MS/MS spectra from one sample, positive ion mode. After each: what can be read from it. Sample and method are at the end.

{"spectrum": "F1", "precursor_mz": 287.2328, "mz": [58.0658, 60.0816, 69.0707, 74.0242, 75.0011, 76.0236, 86.0970, 112.0762, 127.1703, 130.0860, 132.1022, 140.1407, 182.1548, 287.2329], "int": [65, 999, 238, 109, 23, 21, 528, 27, 21, 124, 100, 22, 30, 725], "ion": ["C3H8N+", "C3H10N+", "C5H9+", "C2H4NO2+", "", "", "C5H12N+", "", "", "C6H12NO2+", "C6H14NO2+", "", "", "precursor"]}
Interpretation: Tentative composition C15H31N2O3+. Estimated probability 0.79. Collision energy 27.5.

{"spectrum": "F2", "precursor_mz": 287.2326, "mz": [58.0660, 60.0816, 69.0706, 71.0861, 74.0243, 86.0970, 88.0397, 97.0651, 112.0759, 130.0862, 132.1019, 182.1535, 200.1651, 287.2326], "int": [63, 999, 244, 12, 81, 354, 13, 16, 17, 64, 90, 21, 11, 649], "ion": ["C3H8N+", "C3H10N+", "C5H9+", "", "C2H4NO2+", "C5H12N+", "", "", "", "C6H12NO2+", "C6H14NO2+", "", "", "precursor"]}
Interpretation: Tentative composition C15H31N2O3+. Likely class: Carboxylic acids and derivatives. Estimated probability 0.79. Collision energy 27.5.

{"spectrum": "F3", "precursor_mz": 287.2330, "mz": [58.0657, 60.0058, 60.0816, 69.0706, 74.0241, 86.0970, 130.0859, 132.1018, 229.8285, 287.2325], "int": [69, 20, 999, 240, 97, 406, 62, 77, 29, 994], "ion": ["C3H8N+", "", "C3H10N+", "C5H9+", "C2H4NO2+", "C5H12N+", "C6H12NO2+", "C6H14NO2+", "", "precursor"]}
Interpretation: Tentative composition C15H31N2O3+. Likely class: Carboxylic acids and derivatives. Estimated probability 0.79. Collision energy 27.5.

{"spectrum": "F4", "precursor_mz": 287.2326, "mz": [56.9560, 60.0816, 69.0707, 74.0242, 86.0970, 112.0762, 130.0863, 132.1019, 184.7894, 271.2867, 280.1819, 287.2327], "int": [19, 999, 175, 72, 316, 28, 52, 55, 31, 31, 28, 882], "ion": ["", "C3H10N+", "C5H9+", "C2H4NO2+", "C5H12N+", "", "C6H12NO2+", "C6H14NO2+", "", "", "", "precursor"]}
Interpretation: Tentative composition C15H31N2O3+. Estimated probability 0.79. Collision energy 27.5.

{"spectrum": "F5", "precursor_mz": 287.2327, "mz": [58.0657, 60.0815, 69.0705, 74.0241, 85.0290, 86.0970, 112.0763, 130.0862, 132.1021, 200.1643, 204.0453, 236.8769, 250.1759, 287.2325], "int": [46, 999, 201, 56, 22, 379, 17, 58, 99, 21, 17, 18, 17, 979], "ion": ["C3H8N+", "C3H10N+", "C5H9+", "C2H4NO2+", "", "C5H12N+", "", "C6H12NO2+", "C6H14NO2+", "", "", "", "", "precursor"]}
Interpretation: Tentative composition C15H31N2O3+. Estimated probability 0.79. Collision energy 27.5.

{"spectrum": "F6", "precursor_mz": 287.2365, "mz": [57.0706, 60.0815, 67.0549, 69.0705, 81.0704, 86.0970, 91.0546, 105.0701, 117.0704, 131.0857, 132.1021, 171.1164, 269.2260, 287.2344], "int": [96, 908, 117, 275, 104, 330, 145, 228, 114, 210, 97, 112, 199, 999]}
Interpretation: Neutral losses: H2O to 269.2260. Fragments with one fitting formula: 131.0857 C10H11+, 117.0704 C9H9+, 105.0701 C8H9+, 91.0546 C7H7+, 86.0970 C5H12N+, 81.0704 C6H9+, 69.0705 C5H9+, 67.0549 C5H7+. Collision energy 27.5.

{"spectrum": "F7", "precursor_mz": 288.1079, "mz": [56.9657, 60.0816, 69.0708, 86.0972, 114.1281, 209.0664, 224.0596, 234.0981, 244.1197, 247.0819, 265.0933, 270.0972, 283.1015, 288.1082], "int": [104, 570, 164, 177, 77, 83, 92, 88, 117, 192, 201, 357, 84, 999], "ion": ["", "C3H10N+", "C5H9+", "C5H12N+", "", "C7H13O7+ loss of C5H5N", "", "C9H16NO6+ loss of C3H2O", "", "C10H15O7+ loss of C2H3N", "", "C12H16NO6+ loss of H2O", "", "precursor"]}
Interpretation: Tentative composition C12H18NO7+. Estimated probability 0.60. Collision energy 27.5.

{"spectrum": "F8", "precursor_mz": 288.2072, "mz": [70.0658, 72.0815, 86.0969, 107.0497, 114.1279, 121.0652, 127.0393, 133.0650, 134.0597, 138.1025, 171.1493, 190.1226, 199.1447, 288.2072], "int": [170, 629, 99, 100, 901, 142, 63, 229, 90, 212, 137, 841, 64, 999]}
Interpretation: Fragments with one fitting formula: 138.1025 C7H12N3+, 121.0652 C8H9O+, 114.1279 C7H16N+, 107.0497 C7H7O+, 86.0969 C5H12N+, 70.0658 C4H8N+. Collision energy 27.5.

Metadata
Source given for the study: Physcomitrium patens
Acquired on: Q Exactive
Dataset: Reference metabolome of Physcomitrium patens, several tissues, redundant spectra removed
